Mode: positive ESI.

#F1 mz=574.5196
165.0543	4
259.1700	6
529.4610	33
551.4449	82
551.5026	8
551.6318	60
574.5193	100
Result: Composition C37H68NO3+; not identified further. This scan alone may not settle the call. Much of the strong signal is not assigned to this ion. Retention 8.4 min.

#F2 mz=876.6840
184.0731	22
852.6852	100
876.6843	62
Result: Ion formula probably C52H95NO7P+. Retention 8.5 min.

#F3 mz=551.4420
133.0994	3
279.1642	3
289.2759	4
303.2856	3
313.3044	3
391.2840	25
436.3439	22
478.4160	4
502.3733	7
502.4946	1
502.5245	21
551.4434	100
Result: Composition C35H60NaO3+; not identified further. Another ion of the same compound would help confirm this. Retention 8.4 min.

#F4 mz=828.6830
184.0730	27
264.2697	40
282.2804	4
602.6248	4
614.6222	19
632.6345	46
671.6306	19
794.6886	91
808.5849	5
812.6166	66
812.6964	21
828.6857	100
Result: Ion formula probably C48H95NO7P+. This scan alone may not settle the call. Retention 8.5 min.

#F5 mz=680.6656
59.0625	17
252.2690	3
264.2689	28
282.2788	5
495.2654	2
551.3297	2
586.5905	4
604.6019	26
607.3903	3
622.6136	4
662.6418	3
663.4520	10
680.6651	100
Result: Likely inorganic or metal-containing ion. This scan alone may not settle the call. Retention 8.5 min.

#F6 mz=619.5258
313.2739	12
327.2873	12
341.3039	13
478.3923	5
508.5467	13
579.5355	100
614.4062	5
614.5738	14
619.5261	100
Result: Ion formula probably C37H72NaO5+. Retention 8.5 min.
Assigned peaks: 313.2739 C19H37O3+ | 327.2873 C20H39O3+ | 341.3039 C21H41O3+ | 619.5261 C37H72NaO5+ precursor

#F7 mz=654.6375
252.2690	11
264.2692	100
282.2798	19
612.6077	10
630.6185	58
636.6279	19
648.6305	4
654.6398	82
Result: Likely formula C41H83NO4 ([M+H]+, ion C41H84NO4+). Retention 8.5 min.
Assigned peaks: 252.2690 C17H34N+ | 264.2692 C18H34N+ | 282.2798 C18H36NO+ | 636.6279 C41H82NO3+ | 654.6398 C41H84NO4+ precursor

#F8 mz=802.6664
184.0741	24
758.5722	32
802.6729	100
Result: Ion formula probably C46H93NO7P+. Retention 8.4 min.

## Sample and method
Species: Mus musculus
This injection: material: plasma; treatment: maternal Western diet plus BPA; time: 10 months
Dataset: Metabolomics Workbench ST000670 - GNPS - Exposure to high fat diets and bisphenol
